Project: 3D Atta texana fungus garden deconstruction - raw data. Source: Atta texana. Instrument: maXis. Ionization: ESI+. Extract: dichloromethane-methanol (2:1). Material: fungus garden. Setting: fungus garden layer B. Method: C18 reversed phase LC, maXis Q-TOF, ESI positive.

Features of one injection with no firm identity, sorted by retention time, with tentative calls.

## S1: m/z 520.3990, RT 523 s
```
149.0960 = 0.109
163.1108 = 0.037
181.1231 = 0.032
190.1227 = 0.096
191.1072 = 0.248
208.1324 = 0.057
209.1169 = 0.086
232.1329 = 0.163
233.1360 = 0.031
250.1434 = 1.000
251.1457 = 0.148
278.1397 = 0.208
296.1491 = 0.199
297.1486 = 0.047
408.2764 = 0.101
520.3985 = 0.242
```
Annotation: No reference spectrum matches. Candidate ion formulas, none certain: C31H54NO5+, score 0.82. If C31H54NO5+: main product ions: 296.1491 C15H22NO5+, 278.1397 C15H20NO4+, 250.1434 C14H20NO3+, 191.1072 C12H15O2+.

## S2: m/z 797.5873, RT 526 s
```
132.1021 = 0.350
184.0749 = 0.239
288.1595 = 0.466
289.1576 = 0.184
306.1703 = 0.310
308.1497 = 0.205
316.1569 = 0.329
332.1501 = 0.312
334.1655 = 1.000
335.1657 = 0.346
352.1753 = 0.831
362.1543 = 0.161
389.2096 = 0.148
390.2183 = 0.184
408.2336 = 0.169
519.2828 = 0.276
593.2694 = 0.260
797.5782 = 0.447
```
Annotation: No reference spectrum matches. No confident formula. Low-mass fragments fit 132.1021 C6H14NO2+.

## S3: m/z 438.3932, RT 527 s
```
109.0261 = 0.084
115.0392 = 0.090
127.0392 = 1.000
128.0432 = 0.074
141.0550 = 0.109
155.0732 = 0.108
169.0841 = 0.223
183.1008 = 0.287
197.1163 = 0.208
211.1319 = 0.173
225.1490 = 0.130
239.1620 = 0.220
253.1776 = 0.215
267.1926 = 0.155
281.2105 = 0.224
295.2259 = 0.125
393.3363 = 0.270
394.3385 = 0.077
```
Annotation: Tentative composition C27H52NO3+. This scan alone may not settle the call. Estimated probability 0.81.

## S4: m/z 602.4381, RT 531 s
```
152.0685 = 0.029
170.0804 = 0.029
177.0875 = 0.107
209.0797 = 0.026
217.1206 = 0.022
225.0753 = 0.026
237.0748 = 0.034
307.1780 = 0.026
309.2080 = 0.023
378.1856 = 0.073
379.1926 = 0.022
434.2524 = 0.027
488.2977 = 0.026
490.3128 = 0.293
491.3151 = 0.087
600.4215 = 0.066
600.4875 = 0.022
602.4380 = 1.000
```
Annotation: Fragments: 490.3128 C26H45NNaO6+, 434.2524 C22H37NNaO6+, 237.0748 C12H13O5+, 177.0875 C9H14NaO2+, 170.0804 C8H12NO3+, 152.0685 C6H11NNaO2+. Tentative composition C34H61NNaO6+. Estimated probability 0.58.

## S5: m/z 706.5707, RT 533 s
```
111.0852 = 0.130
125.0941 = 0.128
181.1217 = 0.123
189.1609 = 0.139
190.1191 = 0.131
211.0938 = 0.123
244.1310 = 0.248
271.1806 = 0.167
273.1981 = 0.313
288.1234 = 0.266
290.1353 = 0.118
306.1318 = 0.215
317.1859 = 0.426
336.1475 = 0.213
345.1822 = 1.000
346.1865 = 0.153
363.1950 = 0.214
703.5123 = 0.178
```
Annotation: A weak lead: PC O-31:0, C39H80NO7P, [M+H]+. This scan alone may not settle the call. Estimated probability 0.66.

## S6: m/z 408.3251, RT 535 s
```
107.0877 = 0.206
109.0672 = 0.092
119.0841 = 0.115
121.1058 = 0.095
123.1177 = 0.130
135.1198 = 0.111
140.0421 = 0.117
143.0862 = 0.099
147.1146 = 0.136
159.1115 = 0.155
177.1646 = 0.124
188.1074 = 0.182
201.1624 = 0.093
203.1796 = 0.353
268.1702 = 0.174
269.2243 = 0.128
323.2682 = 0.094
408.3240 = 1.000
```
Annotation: Tentative composition C28H42NO+. This scan alone may not settle the call.

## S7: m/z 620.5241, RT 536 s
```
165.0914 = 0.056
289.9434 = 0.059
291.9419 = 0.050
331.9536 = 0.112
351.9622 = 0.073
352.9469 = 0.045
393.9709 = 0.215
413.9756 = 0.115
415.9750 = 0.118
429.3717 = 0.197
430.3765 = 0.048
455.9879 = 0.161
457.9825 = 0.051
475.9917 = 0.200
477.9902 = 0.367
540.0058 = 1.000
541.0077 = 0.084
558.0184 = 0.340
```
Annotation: Main product ions: 429.3717 C29H49O2+, 165.0914 C10H13O2+. Tentative composition C38H70NO5+. Some main peaks are unassigned, so the spectrum may be mixed.

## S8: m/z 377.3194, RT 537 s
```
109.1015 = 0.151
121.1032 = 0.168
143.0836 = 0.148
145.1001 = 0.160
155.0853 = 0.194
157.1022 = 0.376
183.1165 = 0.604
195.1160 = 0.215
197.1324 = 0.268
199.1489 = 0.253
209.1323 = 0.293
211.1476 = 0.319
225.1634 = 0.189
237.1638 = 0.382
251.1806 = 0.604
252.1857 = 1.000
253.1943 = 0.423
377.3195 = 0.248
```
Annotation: Assigned ions: 253.1943 C19H25+, 183.1165 C14H15+. Tentative composition C28H41+. Estimated probability 0.73.
Ranked candidates: CC(C)C(C)C=CC(C)C1CC=C2C3=C(CCC21C)C1(C)CCC(O)CC1=CC3 as [M+H-H2O]+: 8%; CC(C)C(C)C=CC(C)C1CCC2C3=CC=C4C=CCCC4(C)C3=CCC21C as [M+H]+: 7%; something else: 85%
